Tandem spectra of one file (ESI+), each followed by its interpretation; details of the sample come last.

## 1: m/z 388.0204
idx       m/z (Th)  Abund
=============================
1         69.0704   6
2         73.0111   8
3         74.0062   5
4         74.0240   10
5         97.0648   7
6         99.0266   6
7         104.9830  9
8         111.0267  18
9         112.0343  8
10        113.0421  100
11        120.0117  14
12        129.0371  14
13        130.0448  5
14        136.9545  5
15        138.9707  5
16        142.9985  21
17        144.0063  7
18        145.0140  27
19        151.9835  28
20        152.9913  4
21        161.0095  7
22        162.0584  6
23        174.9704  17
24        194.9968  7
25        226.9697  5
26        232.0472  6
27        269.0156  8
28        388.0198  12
Low-mass fragments fit 97.0648 C6H9O+, 74.0240 C2H4NO2+, 69.0704 C5H9+. No formula scored well. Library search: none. Observed at 396 s.

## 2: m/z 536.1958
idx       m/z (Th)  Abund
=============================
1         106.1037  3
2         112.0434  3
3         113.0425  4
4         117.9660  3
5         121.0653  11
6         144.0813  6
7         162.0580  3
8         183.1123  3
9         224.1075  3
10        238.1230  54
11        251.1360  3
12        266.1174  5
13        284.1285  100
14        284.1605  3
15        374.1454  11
Low-mass fragments fit 144.0813 C10H10N+, 121.0653 C8H9O+. Tentative formulas, best first: C26H34NO9S+ (score 0.48, explains 81%). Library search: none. Observed at 406 s.

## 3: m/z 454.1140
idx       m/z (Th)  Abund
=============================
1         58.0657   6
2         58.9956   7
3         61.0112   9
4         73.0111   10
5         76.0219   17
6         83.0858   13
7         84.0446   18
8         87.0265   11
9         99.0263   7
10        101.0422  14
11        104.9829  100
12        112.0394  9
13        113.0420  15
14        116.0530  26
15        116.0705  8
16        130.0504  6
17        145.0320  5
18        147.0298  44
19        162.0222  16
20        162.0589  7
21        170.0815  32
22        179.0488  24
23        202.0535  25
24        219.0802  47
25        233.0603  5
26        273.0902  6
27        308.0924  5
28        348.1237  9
Low-mass fragments fit 170.0815 C8H12NO3+, 130.0504 C5H8NO3+, 116.0705 C5H10NO2+, 112.0394 C5H6NO2+, 84.0446 C4H6NO+, 83.0858 C6H11+, 58.0657 C3H8N+. Tentative formulas, best first: C24H24NO4S2+ (score 0.22, explains 95%). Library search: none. Observed at 400 s.

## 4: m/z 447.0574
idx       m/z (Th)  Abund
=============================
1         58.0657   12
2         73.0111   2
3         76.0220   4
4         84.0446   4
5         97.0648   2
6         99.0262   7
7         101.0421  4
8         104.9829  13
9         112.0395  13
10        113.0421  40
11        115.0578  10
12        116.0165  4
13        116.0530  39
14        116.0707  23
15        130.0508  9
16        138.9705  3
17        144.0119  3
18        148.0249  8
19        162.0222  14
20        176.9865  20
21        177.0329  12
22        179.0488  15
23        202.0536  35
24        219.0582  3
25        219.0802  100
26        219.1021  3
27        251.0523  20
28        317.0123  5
Low-mass fragments fit 116.0707 C5H10NO2+, 112.0395 C5H6NO2+, 58.0657 C3H8N+. No formula scored well. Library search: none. Observed at 399 s.

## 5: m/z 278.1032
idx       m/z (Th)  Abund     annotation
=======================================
1         55.9350   4
2         113.0234  14        C5H5O3+
3         118.0652  4         C8H8N+
4         120.0810  21        C8H10N+
5         122.0965  3
6         134.0966  4         C9H12N+
7         136.0759  5         C8H10NO+
8         138.0915  7         C8H12NO+
9         162.0917  8         C10H12NO+
10        164.0708  43        C9H10NO2+
11        165.0787  50        C9H11NO2+•
12        166.0865  83        C9H12NO2+
13        169.9327  4
14        178.0863  18        C10H12NO2+
15        183.9126  8
16        188.0691  8
17        190.0862  3
18        192.1024  4         C11H14NO2+ loss of C3H2O3
19        195.9120  3
20        204.1024  7         C12H14NO2+ loss of C2H2O3
21        208.0968  4         C11H14NO3+ loss of C3H2O2
22        213.9230  53
23        231.9334  8
24        232.0974  11        C13H14NO3+ loss of CH2O2
25        233.1045  3
26        236.9393  10
27        260.0919  5         C14H14NO4+ loss of H2O
28        278.1028  100       C14H16NO5+ precursor
Ion C14H16NO5+, likely [M+H]+ of C14H15NO5; structure open. Estimated probability 0.72. Observed at 405 s.

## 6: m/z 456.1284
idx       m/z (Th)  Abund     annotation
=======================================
1         58.0657   4
2         73.0111   100       C3H5S+
3         76.0219   11        C2H6NS+
4         84.0447   12        C4H6NO+
5         95.0129   3
6         99.0264   6         C5H7S+
7         106.9984  3
8         112.0394  6         C5H6NO2+
9         116.0531  20        C5H10NS+
10        116.0707  6         C5H10NO2+
11        125.0599  3
12        130.0501  6         C5H8NO3+
13        144.0119  3
14        149.0457  35
15        153.0549  8         C8H9O3+
16        162.0223  13        C5H8NO3S+
17        170.0815  22        C8H12NO3+
18        177.0334  3
19        179.0488  19
20        197.0452  4
21        202.0534  18        C8H12NO3S+
22        215.0553  18
23        219.0803  33
24        233.0597  4
25        255.0870  3
26        273.0914  4
27        308.0917  4
28        348.1233  8
Ion C16H30N3O6S3+, likely [M+H]+ of C16H29N3O6S3; structure open. Class: Carboxylic acids and derivatives. Estimated probability 0.80. Observed at 405 s.
Ranked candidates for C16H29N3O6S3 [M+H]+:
  CCCSSC(CC)SCC(NC(=O)CCC(N)C(=O)O)C(=O)NCC(=O)O (in silico) 0.11
  something else 0.89

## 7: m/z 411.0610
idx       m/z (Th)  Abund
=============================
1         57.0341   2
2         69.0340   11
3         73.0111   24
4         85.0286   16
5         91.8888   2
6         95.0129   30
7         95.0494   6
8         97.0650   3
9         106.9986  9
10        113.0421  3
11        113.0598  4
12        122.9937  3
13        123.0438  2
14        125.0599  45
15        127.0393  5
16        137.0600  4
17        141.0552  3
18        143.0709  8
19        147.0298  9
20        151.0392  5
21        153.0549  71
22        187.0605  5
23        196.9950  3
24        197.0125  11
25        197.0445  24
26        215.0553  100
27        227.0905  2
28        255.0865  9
Tentative formulas, best first: C15H15N4O8S+ (score 0.60, explains 94%). If right, neutral C15H14N4O8S, [M+H]+. Under C15H15N4O8S+: assigned ions: 255.0865 C12H15O6+, 215.0553 C9H11O6+, 197.0445 C9H9O5+, 187.0605 C8H11O5+, 153.0549 C8H9O3+, 151.0392 C8H7O3+, 143.0709 C7H11O3+, 137.0600 C8H9O2+, 127.0393 C6H7O3+, 125.0599 C7H9O2+, 106.9986 C2H3O5+, 95.0494 C6H7O+, 95.0129 C5H3O2+, 85.0286 C4H5O2+, 73.0111 C3H5S+, 69.0340 C4H5O+. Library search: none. Observed at 398 s.

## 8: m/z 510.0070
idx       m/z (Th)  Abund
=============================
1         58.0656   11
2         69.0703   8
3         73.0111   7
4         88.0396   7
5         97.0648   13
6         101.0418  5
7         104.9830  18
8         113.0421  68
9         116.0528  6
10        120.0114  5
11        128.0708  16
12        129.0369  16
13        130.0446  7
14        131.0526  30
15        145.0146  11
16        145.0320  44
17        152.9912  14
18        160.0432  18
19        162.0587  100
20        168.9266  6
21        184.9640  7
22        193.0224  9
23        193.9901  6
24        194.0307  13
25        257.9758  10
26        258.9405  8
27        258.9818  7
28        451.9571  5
Low-mass fragments fit 128.0708 C6H10NO2+, 97.0648 C6H9O+, 88.0396 C3H6NO2+, 69.0703 C5H9+, 58.0656 C3H8N+. No formula scored well. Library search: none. Observed at 400 s.

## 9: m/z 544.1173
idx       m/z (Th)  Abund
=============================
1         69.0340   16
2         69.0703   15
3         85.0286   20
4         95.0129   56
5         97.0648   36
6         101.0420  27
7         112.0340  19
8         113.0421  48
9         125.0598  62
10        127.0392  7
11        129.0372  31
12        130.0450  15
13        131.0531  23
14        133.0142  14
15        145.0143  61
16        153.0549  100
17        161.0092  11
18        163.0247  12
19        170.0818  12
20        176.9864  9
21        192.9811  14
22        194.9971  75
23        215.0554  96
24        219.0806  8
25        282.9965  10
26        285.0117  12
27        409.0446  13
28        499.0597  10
Mass differences fit C2H7N to 499.0597. Low-mass fragments fit 170.0818 C8H12NO3+, 153.0549 C8H9O3+, 127.0392 C6H7O3+, 125.0598 C7H9O2+, 97.0648 C6H9O+, 95.0129 C5H3O2+, 85.0286 C4H5O2+, 69.0703 C5H9+, 69.0340 C4H5O+. No formula scored well. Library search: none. Observed at 393 s.

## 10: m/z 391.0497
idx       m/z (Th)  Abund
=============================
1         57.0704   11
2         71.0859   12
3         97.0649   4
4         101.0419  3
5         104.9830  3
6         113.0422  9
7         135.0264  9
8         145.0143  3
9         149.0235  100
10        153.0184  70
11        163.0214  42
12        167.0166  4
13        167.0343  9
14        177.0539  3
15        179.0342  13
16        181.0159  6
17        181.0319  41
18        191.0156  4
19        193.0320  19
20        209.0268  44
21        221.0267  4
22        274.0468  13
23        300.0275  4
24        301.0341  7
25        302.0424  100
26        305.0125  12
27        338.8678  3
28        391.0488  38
Low-mass fragments fit 71.0859 C5H11+, 57.0704 C4H9+. Tentative formulas, best first: C18H15O8S+ (score 0.20, explains 97%). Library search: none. Observed at 393 s.

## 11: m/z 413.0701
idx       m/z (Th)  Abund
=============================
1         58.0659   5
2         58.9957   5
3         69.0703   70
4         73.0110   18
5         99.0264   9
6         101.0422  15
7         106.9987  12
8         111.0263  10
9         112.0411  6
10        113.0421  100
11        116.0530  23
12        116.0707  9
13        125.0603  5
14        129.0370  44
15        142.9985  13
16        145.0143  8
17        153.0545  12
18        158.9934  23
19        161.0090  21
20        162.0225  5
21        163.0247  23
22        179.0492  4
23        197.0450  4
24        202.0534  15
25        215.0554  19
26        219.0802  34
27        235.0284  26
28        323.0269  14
Low-mass fragments fit 153.0545 C8H9O3+, 116.0707 C5H10NO2+, 69.0703 C5H9+. No formula scored well. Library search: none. Observed at 394 s.

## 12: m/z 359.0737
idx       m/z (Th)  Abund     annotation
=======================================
1         58.0657   2
2         73.0110   13
3         76.0218   3
4         99.0265   3
5         104.9829  59        C2HO5+
6         112.0393  4
7         116.0530  14
8         116.0708  7
9         127.0004  3
10        137.0238  2
11        138.9705  5
12        147.0299  15        C5H7O5+
13        162.0222  5
14        179.0489  4         C13H7O+
15        181.0178  5
16        202.0536  16
17        219.0802  23        C16H11O+
18        273.0399  36        C14H9O6+ loss of C4H6O2
19        301.0351  4         C15H9O7+ loss of C3H6O
20        302.0427  100       C15H10O7+•
21        341.0669  7         C18H13O7+ loss of H2O
22        359.0768  59        C18H15O8+ precursor
Ion formula probably C18H15O8+. Estimated probability 0.59. Observed at 405 s.
Ranked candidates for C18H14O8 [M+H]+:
  COc1c(O)cc2oc(-c3ccc(O)cc3)c(OC(C)=O)c(=O)c2c1O 0.08
  COc1c(OC(C)=O)cc(O)c2c(=O)c(-c3ccc(O)c(O)c3)coc12 0.06
  something else 0.86

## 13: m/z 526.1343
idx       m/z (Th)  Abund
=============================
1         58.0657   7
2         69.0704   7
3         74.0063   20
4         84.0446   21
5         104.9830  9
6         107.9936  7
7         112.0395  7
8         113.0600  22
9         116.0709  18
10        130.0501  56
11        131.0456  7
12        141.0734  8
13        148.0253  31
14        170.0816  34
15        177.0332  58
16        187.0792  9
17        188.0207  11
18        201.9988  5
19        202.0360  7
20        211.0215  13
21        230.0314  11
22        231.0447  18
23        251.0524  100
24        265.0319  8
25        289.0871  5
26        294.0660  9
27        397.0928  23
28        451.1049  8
Low-mass fragments fit 170.0816 C8H12NO3+, 130.0501 C5H8NO3+, 116.0709 C5H10NO2+, 113.0600 C6H9O2+, 112.0395 C5H6NO2+, 84.0446 C4H6NO+, 69.0704 C5H9+, 58.0657 C3H8N+. No formula scored well. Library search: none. Observed at 399 s.

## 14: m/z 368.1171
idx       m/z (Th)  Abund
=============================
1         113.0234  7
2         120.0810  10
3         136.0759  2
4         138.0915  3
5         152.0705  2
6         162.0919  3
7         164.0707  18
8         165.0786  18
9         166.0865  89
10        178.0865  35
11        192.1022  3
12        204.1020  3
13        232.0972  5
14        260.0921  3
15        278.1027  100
Tentative formulas, best first: C17H22NO6S+ (score 0.82, explains 100%). If right, neutral C17H21NO6S, [M+H]+. Under C17H22NO6S+: fragments: 278.1027 C14H16NO5+, 232.0972 C13H14NO3+, 178.0865 C10H12NO2+, 166.0865 C9H12NO2+, 164.0707 C9H10NO2+, 120.0810 C8H10N+, 113.0234 C5H5O3+. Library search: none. Observed at 406 s.

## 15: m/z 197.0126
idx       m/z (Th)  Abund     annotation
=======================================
1         58.9955   2
2         61.0112   5         C2H5S+
3         73.0110   10        C3H5S+
4         75.0267   11        C3H7S+
5         78.9674   36        CH3S2+
6         80.9466   24        HOS2+
7         81.0700   2
8         96.9238   12
9         104.9829  100       C3H5S2+ loss of C3H8OS
10        113.9638  5
11        114.9663  2
12        115.0579  4
13        122.9935  7         C3H7OS2+ loss of C3H6S
14        138.9706  5         C3H7S3+ loss of C3H6O
15        151.0392  3
Ion formula probably C6H13OS3+. Estimated probability 0.87. Observed at 404 s.
Ranked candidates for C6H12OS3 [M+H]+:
  C=CC[S+]([O-])C(CS)CS (in silico) 0.09
  CC=CSSSCC(C)O (in silico) 0.03
  something else 0.88

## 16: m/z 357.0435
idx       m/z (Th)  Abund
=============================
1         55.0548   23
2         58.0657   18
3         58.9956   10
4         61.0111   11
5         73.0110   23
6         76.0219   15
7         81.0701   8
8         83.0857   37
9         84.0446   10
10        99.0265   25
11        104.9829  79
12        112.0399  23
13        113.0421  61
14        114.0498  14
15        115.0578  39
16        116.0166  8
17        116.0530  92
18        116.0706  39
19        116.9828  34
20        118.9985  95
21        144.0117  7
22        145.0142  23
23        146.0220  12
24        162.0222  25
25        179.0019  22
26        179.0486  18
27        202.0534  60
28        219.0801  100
Low-mass fragments fit 116.0706 C5H10NO2+, 112.0399 C5H6NO2+, 84.0446 C4H6NO+, 83.0857 C6H11+, 81.0701 C6H9+, 58.0657 C3H8N+, 55.0548 C4H7+. No formula scored well. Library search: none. Observed at 391 s.

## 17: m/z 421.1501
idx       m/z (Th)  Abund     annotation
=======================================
1         91.8849   6
2         91.8903   11
3         97.0653   6         C6H9O+
4         107.0492  8         C7H7O+
5         108.8978  5
6         113.0423  14
7         119.0493  16        C8H7O+
8         121.0648  6         C8H9O+
9         129.0378  8
10        147.0443  100       C9H7O2+
11        165.0549  8         C9H9O3+
12        241.0861  72        C15H13O3+
13        265.0865  24
14        385.0831  6
Ion C21H25O9+, likely [M+H]+ of C21H24O9; structure open. Estimated probability 0.88. Observed at 398 s.

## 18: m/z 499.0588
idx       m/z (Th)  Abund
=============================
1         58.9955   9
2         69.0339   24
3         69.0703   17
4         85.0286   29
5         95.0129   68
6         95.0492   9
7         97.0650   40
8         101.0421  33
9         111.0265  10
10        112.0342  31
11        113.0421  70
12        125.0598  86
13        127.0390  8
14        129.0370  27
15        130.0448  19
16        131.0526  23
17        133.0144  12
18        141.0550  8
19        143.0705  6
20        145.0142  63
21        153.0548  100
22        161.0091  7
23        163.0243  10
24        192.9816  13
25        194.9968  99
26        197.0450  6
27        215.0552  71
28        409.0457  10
Low-mass fragments fit 153.0548 C8H9O3+, 143.0705 C7H11O3+, 141.0550 C7H9O3+, 127.0390 C6H7O3+, 125.0598 C7H9O2+, 97.0650 C6H9O+, 95.0492 C6H7O+, 95.0129 C5H3O2+, 85.0286 C4H5O2+, 69.0703 C5H9+, 69.0339 C4H5O+. No formula scored well. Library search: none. Observed at 390 s.

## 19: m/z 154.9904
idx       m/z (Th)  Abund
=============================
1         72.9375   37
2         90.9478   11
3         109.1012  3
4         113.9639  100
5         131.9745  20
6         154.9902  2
Reads as inorganic or metal-containing ion. Estimated probability 0.80. Observed at 392 s.

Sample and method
Mass spectrometer: Q Exactive
Material: Onions
Method: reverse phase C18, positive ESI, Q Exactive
Extract: methanol-water 1:1
Study: Burger ingredients common human diet
Accession: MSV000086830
